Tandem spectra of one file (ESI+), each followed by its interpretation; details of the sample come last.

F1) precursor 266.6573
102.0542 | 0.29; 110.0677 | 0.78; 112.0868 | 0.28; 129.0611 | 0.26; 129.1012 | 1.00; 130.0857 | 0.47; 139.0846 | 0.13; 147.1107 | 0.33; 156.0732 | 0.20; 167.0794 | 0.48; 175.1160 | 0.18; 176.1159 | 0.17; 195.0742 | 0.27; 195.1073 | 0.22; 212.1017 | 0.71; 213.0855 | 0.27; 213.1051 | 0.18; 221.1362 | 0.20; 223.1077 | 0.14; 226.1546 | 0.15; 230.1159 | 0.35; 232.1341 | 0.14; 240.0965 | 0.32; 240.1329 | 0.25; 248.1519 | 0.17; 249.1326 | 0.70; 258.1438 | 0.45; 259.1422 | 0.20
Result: No formula scored well. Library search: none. Retention 49 s.

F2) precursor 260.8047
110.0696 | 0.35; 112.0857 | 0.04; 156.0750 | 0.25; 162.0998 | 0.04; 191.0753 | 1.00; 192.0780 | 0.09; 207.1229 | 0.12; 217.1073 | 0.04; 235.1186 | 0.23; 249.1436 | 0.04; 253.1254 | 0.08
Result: No formula scored well. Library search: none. Retention 52 s.

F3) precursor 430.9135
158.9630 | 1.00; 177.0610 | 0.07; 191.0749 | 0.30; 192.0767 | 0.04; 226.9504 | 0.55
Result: Likely salt cluster ion: C6O6F9Na4+. (p = 0.95). Retention 55 s.

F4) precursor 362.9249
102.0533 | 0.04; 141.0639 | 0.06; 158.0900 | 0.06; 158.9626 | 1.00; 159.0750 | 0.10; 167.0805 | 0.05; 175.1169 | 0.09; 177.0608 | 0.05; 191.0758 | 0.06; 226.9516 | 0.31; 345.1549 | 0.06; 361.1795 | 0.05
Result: Likely salt cluster ion: C5HO6F6Na4+. A better scan would help confirm this. (p = 0.94). Retention 58 s.

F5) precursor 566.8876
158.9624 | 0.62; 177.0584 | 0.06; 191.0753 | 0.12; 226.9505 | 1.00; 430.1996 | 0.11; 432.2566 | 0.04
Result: Reads as inorganic or metal-containing ion. A better scan would help confirm this. (p = 0.78). Retention 58 s.

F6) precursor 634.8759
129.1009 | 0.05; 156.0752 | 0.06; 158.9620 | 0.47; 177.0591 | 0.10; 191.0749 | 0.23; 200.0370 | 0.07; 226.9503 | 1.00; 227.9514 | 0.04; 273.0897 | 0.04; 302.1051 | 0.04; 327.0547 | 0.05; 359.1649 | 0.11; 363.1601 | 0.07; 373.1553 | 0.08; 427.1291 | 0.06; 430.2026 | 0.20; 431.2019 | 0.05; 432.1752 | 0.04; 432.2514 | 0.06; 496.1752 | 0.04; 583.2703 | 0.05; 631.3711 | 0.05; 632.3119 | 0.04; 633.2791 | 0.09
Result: Reads as inorganic or metal-containing ion. A better scan would help confirm this. (p = 0.78). Retention 59 s.

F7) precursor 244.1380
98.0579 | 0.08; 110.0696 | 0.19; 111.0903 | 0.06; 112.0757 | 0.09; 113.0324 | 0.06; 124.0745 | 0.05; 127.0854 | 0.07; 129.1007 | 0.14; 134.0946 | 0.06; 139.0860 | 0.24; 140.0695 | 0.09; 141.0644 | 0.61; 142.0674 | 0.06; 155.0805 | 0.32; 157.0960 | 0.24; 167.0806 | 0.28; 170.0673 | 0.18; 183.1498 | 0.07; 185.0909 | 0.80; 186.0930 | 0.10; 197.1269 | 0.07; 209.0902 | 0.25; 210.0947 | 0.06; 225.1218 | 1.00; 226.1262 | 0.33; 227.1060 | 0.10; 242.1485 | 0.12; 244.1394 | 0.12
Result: Low-mass fragments fit 141.0644 C6H9N2O2+, 139.0860 C7H11N2O+, 112.0757 C6H10NO+, 111.0903 C6H11N2+, 110.0696 C5H8N3+. Often a marker: 110.0696 (histidine immonium); isomers are possible. No formula scored well. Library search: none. Retention 60 s.

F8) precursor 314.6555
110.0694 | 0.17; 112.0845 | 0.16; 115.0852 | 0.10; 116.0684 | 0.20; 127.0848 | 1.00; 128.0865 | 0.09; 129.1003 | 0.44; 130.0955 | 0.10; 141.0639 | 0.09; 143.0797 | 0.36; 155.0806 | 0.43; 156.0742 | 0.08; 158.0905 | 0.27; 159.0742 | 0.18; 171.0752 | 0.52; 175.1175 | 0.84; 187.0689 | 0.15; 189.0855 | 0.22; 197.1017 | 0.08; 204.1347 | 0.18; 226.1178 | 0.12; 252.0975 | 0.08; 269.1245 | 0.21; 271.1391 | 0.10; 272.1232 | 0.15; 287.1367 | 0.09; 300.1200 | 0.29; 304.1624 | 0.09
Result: No formula scored well. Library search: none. Retention 63 s.

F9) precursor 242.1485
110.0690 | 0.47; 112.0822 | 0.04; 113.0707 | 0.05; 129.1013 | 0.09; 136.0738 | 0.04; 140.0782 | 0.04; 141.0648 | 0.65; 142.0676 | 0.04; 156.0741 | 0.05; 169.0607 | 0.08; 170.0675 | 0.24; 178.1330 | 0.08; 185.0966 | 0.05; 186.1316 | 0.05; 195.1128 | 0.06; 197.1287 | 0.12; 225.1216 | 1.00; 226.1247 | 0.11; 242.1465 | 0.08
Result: Best ion formula, uncertain: C11H20N3O3+. (p = 0.82). Retention 64 s.
Assigned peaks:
  m/z 113.0707 C5H9N2O+ (loss of C6H11NO2)
  m/z 129.1013 C6H13N2O+ (loss of C5H7NO2)
  m/z 136.0738 C8H10NO+ (loss of C3H10N2O2)
  m/z 141.0648 C6H9N2O2+ (loss of C5H11NO)
  m/z 170.0675 C7H10N2O3+•
  m/z 178.1330 C10H16N3+ (loss of CH2O2 + H2O)
  m/z 225.1216 C11H17N2O3+ (loss of NH3)
  m/z 242.1465 C11H20N3O3+ precursor
Chance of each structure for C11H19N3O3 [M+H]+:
  NCCCCC1NC(=O)C2CC(O)CN2C1=O (in silico) (11%)
  CC(C)CC1NC(=O)C(CCC(N)=O)NC1=O (8%)
  not listed (81%)

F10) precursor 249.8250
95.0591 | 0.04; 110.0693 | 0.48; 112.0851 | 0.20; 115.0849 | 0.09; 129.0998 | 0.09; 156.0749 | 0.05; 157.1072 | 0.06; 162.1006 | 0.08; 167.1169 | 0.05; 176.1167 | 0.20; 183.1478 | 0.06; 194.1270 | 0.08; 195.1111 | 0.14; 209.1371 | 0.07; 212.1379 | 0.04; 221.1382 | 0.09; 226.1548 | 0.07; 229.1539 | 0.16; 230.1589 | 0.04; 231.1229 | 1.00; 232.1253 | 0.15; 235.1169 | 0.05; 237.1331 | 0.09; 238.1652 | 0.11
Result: No formula scored well. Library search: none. Retention 65 s.

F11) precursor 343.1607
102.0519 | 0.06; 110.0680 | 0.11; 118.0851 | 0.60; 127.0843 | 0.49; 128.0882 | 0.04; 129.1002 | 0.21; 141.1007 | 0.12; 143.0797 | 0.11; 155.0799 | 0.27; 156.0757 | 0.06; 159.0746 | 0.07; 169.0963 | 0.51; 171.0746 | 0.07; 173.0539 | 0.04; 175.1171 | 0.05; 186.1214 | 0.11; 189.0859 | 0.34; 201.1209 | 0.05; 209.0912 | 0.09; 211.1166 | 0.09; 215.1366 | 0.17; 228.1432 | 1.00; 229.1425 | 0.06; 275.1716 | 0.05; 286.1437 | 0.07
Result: Low-mass fragments fit 171.0746 C7H11N2O3+, 159.0746 C6H11N2O3+, 143.0797 C6H11N2O2+, 118.0851 C5H12NO2+. No formula scored well. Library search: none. Retention 65 s.

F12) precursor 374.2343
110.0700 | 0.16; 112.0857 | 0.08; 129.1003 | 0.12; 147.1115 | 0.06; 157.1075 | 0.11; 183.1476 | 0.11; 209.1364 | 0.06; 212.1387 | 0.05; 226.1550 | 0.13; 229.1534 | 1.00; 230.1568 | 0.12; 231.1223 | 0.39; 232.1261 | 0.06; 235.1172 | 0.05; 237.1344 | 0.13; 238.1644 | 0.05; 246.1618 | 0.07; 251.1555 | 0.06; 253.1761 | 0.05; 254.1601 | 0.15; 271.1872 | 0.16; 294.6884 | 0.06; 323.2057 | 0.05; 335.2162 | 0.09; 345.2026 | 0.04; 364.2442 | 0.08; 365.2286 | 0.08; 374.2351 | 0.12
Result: Low-mass fragments fit 147.1115 C6H15N2O2+, 112.0857 C5H10N3+, 110.0700 C5H8N3+. Often a marker: 110.0700 (histidine immonium); isomers are possible. No formula scored well. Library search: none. Retention 66 s.

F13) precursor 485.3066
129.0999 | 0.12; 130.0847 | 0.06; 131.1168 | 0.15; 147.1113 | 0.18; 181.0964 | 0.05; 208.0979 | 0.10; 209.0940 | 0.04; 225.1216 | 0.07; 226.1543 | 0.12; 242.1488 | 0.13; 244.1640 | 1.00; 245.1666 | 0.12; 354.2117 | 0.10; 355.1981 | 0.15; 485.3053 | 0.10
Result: C22H41N6O6+; most likely C22H40N6O6 as [M+H]+. No structure assigned. (p = 0.75). Retention 70 s.
Assigned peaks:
  m/z 130.0847 C6H12NO2+
  m/z 131.1168 C6H15N2O+
  m/z 147.1113 C6H15N2O2+
  m/z 181.0964 C9H13N2O2+
  m/z 209.0940 C15H13O+
  m/z 225.1216 C11H17N2O3+
  m/z 242.1488 C11H20N3O3+
  m/z 244.1640 C11H22N3O3+
  m/z 354.2117 C16H28N5O4+ (loss of C6H13NO2)
  m/z 485.3053 C22H41N6O6+ precursor

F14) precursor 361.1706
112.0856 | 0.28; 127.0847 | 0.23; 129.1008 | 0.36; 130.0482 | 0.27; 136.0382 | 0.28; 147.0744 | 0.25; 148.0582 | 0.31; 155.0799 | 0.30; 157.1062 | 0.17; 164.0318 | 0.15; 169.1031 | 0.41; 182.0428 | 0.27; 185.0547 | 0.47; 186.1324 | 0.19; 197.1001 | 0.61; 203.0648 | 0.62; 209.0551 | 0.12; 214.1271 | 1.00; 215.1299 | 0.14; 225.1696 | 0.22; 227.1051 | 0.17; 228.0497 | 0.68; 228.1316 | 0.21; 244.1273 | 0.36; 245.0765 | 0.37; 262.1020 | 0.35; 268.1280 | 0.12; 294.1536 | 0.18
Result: Best ion formula, uncertain: C14H25N4O7+. (p = 0.86). Retention 75 s.
Assigned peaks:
  m/z 112.0856 C5H10N3+
  m/z 127.0847 C6H11N2O+
  m/z 129.1008 C6H13N2O+
  m/z 130.0482 C5H8NO3+
  m/z 136.0382 C7H6NO2+
  m/z 147.0744 C5H11N2O3+
  m/z 155.0799 C7H11N2O2+
  m/z 157.1062 C6H13N4O+
  m/z 164.0318 C6H4N4O2+•
  m/z 182.0428 C8H8NO4+ (loss of C6H17N3O3)
  m/z 185.0547 C7H9N2O4+ (loss of C7H16N2O3)
  m/z 197.1001 C7H17O6+ (loss of C7H8N4O)
  m/z 203.0648 C7H11N2O5+ (loss of C7H14N2O2)
  m/z 225.1696 C11H21N4O+ (loss of C3H4O6)
  m/z 228.0497 C9H10NO6+ (loss of C5H15N3O)
  m/z 228.1316 C10H18N3O3+ (loss of C4H7NO4)
  m/z 244.1273 C10H18N3O4+ (loss of C4H7NO3)
  m/z 245.0765 C12H11N3O3+•
  m/z 262.1020 C9H16N3O6+ (loss of C5H9NO)
  m/z 268.1280 C12H18N3O4+ (loss of C2H7NO3)
  m/z 294.1536 C12H24NO7+ (loss of C2HN3)

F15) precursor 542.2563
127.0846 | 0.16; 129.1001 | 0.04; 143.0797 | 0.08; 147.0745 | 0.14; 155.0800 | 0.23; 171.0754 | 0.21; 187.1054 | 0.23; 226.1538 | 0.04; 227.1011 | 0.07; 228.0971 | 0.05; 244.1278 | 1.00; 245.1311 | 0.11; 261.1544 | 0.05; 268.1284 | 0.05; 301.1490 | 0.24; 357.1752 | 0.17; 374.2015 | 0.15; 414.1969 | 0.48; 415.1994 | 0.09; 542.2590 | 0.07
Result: Low-mass fragments fit 147.0745 C5H11N2O3+, 143.0797 C6H11N2O2+. No formula scored well. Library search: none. Retention 75 s.

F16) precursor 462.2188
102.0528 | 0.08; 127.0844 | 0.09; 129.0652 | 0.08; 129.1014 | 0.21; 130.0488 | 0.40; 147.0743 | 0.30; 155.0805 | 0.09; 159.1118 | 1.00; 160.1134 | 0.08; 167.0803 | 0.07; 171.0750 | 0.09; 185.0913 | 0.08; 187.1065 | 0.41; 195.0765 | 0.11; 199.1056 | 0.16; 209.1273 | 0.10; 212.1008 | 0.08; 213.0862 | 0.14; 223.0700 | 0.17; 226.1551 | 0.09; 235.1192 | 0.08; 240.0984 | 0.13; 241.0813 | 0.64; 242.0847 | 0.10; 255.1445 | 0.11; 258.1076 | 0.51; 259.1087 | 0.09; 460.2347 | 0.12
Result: C18H32N5O9+; most likely C18H31N5O9 as [M+H]+. No structure assigned. (p = 0.81). Retention 76 s.
Assigned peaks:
  m/z 129.0652 C5H9N2O2+
  m/z 129.1014 C6H13N2O+
  m/z 130.0488 C5H8NO3+
  m/z 147.0743 C5H11N2O3+
  m/z 155.0805 C7H11N2O2+
  m/z 159.1118 C7H15N2O2+
  m/z 167.0803 C8H11N2O2+
  m/z 171.0750 C7H11N2O3+
  m/z 185.0913 C8H13N2O3+
  m/z 187.1065 C8H15N2O3+
  m/z 195.0765 C12H9N3+•
  m/z 199.1056 C9H15N2O3+
  m/z 209.1273 C11H17N2O2+
  m/z 212.1008 C9H14N3O3+
  m/z 213.0862 C9H13N2O4+
  m/z 223.0700 C10H11N2O4+
  m/z 241.0813 C10H13N2O5+

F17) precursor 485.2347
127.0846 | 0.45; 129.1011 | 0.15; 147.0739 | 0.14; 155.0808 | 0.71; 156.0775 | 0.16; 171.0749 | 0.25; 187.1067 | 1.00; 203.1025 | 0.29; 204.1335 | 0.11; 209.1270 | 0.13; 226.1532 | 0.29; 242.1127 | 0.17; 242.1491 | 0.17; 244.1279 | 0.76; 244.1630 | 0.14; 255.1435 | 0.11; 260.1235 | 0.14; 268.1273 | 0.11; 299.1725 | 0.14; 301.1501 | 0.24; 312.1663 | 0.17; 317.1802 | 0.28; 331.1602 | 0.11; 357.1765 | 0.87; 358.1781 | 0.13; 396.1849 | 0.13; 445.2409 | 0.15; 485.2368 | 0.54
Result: Low-mass fragments fit 171.0749 C7H11N2O3+. No formula scored well. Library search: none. Retention 76 s.

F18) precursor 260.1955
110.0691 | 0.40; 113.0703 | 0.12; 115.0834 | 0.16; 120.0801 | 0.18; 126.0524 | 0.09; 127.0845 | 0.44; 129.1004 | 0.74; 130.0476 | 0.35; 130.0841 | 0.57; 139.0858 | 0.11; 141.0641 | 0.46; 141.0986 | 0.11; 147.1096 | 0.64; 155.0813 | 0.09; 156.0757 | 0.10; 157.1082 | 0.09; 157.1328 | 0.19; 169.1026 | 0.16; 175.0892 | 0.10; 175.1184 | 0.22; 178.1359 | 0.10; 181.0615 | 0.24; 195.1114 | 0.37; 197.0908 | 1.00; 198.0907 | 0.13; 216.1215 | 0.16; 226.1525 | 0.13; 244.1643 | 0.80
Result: Best ion formula, uncertain: C12H26N3O3+. A better scan would help confirm this. Some main peaks are unassigned, so the spectrum may be mixed. Retention 76 s.

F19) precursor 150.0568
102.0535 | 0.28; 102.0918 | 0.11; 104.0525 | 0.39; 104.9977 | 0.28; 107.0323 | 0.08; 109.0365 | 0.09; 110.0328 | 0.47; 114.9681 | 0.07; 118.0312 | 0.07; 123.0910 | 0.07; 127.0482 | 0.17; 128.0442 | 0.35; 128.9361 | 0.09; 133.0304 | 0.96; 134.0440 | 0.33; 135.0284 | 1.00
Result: The ion is C5H12NO2S+. Some main peaks are unassigned, so the spectrum may be mixed. Retention 77 s.

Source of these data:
Source: Staphylococcus aureus
Mass spectrometer: maXis
Study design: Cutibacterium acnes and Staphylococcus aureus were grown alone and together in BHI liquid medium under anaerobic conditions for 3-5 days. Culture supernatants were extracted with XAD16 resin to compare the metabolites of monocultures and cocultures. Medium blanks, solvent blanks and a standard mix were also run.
Treatment: monoculture
Method: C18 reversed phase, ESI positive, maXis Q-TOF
Medium: BHI liquid medium
Material: culture supernatant XAD16 extract
Strain: JE2
Setting: anaerobic culture
Data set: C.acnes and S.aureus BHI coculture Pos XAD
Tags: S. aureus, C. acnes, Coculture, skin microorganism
